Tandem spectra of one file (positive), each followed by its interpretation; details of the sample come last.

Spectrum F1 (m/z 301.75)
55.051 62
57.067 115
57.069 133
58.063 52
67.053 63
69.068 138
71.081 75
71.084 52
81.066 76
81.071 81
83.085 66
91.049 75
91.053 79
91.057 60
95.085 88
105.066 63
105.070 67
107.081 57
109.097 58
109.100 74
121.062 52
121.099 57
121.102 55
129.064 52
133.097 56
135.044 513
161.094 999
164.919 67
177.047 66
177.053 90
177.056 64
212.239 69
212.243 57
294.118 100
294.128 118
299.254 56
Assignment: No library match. Formula: undetermined. Low-mass fragments fit 95.085 C7H11+, 83.085 C6H11+. It comes off at 24.3 min.

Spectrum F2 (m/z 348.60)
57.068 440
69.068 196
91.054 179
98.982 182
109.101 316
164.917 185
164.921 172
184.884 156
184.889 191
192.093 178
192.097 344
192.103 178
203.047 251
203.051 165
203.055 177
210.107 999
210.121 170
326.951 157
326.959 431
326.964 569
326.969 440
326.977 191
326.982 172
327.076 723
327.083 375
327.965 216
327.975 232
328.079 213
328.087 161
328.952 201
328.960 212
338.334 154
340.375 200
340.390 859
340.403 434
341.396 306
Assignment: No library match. Formula: undetermined. Low-mass fragments fit 109.101 C8H13+, 91.054 C7H7+. Possible markers: 91.054 (benzyl or tropylium). It comes off at 24.3 min.

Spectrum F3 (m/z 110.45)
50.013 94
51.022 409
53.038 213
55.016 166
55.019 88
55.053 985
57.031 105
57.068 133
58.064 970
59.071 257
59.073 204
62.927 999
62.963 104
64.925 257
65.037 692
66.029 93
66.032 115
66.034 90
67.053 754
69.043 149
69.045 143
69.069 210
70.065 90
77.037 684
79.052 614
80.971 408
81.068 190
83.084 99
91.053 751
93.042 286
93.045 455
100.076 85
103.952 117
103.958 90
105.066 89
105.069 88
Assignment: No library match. Formula: undetermined. It comes off at 24.3 min.

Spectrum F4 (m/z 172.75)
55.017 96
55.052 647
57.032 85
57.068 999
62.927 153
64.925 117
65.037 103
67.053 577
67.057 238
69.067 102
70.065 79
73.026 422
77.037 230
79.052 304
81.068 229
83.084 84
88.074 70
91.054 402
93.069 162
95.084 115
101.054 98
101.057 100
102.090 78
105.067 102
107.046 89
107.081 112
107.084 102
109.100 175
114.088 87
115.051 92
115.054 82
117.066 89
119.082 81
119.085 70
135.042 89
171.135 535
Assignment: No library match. Formula: undetermined. It comes off at 24.3 min.

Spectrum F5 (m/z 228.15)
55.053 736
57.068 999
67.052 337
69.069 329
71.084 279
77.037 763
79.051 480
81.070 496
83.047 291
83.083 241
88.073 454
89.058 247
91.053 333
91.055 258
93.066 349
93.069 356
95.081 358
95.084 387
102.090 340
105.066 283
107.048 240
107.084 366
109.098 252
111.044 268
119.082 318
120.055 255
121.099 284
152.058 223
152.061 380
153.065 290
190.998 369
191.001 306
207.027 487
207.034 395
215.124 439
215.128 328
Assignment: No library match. Formula: undetermined. Low-mass fragments fit 120.055 C6H6N3+, 81.070 C6H9+. It comes off at 24.3 min.

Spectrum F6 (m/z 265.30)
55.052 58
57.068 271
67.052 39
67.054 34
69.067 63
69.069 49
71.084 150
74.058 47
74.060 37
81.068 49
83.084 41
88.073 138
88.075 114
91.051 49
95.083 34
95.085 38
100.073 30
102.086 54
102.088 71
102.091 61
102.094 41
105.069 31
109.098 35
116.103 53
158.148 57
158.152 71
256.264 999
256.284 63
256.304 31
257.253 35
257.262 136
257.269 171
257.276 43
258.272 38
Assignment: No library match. Formula: undetermined. It comes off at 24.3 min.

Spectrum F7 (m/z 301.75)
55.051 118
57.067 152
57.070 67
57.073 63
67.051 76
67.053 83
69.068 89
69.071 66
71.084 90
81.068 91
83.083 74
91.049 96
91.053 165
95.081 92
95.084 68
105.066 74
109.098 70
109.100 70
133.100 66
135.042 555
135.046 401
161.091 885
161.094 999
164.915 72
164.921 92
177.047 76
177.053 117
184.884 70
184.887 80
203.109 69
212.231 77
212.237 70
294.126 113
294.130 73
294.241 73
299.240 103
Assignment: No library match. Formula: undetermined. It comes off at 24.3 min.

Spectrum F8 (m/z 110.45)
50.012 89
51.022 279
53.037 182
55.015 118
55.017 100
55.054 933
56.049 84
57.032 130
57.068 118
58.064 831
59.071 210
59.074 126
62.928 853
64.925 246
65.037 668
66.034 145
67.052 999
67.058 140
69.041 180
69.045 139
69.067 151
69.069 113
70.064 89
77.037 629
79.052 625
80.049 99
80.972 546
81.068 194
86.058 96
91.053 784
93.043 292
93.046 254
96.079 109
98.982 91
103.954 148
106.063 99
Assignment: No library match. Formula: undetermined. It comes off at 24.3 min.

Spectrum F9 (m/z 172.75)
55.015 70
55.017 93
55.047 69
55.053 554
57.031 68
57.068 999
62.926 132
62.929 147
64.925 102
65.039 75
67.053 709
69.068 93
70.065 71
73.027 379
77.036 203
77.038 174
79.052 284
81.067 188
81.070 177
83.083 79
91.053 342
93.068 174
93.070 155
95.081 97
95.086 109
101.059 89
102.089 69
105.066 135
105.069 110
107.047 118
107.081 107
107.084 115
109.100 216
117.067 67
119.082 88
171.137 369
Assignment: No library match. Formula: undetermined. It comes off at 24.3 min.

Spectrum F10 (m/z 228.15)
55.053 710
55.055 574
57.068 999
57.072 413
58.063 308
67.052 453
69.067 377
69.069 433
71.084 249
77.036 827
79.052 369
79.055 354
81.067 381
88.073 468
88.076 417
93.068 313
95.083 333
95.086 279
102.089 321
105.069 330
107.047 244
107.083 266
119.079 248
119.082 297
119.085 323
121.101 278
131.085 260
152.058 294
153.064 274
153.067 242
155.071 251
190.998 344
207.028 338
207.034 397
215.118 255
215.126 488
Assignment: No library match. Formula: undetermined. Low-mass fragments fit 119.085 C9H11+, 95.086 C7H11+, 69.069 C5H9+, 55.055 C4H7+. It comes off at 24.3 min.

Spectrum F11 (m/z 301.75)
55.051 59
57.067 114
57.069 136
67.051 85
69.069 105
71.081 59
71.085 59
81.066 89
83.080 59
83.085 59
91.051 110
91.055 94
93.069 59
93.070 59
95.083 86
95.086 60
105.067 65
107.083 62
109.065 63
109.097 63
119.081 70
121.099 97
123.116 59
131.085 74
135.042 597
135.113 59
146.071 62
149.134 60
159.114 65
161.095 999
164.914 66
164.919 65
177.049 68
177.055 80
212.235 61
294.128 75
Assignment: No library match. Formula: undetermined. Low-mass fragments fit 95.086 C7H11+, 83.085 C6H11+, 69.069 C5H9+, 57.069 C4H9+. It comes off at 24.3 min.

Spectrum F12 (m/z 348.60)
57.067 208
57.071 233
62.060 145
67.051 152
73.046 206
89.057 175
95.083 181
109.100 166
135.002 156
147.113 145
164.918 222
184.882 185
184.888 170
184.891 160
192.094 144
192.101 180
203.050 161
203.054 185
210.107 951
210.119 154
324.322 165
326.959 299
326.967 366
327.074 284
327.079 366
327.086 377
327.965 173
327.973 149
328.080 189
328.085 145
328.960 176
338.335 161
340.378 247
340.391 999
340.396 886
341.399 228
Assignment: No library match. Formula: undetermined. Low-mass fragments fit 147.113 C6H15N2O2+, 62.060 C2H8NO+. It comes off at 24.3 min.

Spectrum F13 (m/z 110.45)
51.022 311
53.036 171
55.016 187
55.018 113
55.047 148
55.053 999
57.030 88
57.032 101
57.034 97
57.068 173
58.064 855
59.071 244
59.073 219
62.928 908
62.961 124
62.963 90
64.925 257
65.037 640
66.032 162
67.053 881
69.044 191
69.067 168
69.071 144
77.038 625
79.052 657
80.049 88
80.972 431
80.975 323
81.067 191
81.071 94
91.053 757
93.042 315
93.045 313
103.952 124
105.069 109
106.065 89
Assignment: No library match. Formula: undetermined. It comes off at 24.3 min.

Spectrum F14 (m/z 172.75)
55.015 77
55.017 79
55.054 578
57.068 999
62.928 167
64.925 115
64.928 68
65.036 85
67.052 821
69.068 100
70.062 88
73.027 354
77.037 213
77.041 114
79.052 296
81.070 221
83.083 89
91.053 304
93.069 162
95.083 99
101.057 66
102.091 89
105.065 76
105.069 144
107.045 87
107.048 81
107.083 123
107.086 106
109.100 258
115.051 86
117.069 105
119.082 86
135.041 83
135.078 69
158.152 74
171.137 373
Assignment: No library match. Formula: undetermined. It comes off at 24.3 min.

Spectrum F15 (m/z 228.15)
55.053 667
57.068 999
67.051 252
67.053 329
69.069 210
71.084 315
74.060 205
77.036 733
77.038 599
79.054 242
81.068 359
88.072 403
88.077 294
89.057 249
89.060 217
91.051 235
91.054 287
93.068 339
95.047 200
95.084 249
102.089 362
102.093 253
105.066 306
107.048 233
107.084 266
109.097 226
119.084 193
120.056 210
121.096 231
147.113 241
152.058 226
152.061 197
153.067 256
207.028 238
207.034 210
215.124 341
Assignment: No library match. Formula: undetermined. Low-mass fragments fit 120.056 C6H6N3+, 91.054 C7H7+, 77.038 C6H5+, 69.069 C5H9+. Possible markers: 91.054 (benzyl or tropylium). It comes off at 24.3 min.

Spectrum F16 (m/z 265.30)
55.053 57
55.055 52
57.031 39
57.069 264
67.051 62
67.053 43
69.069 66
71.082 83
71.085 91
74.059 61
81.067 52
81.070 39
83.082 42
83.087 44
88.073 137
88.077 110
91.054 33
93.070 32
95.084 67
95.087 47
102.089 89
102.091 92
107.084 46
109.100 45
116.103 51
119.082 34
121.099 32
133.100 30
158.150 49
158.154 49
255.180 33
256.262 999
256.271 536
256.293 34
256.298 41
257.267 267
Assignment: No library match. Formula: undetermined. Low-mass fragments fit 57.069 C4H9+, 55.055 C4H7+. It comes off at 24.3 min.

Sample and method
Species named by the depositors: Water
Study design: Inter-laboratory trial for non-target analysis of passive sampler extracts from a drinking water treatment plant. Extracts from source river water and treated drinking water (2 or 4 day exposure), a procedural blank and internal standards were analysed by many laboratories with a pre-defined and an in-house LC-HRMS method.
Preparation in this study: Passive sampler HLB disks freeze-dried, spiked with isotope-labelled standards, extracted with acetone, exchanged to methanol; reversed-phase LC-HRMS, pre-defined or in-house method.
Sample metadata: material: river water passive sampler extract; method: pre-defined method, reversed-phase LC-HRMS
Tags: Network
Accession: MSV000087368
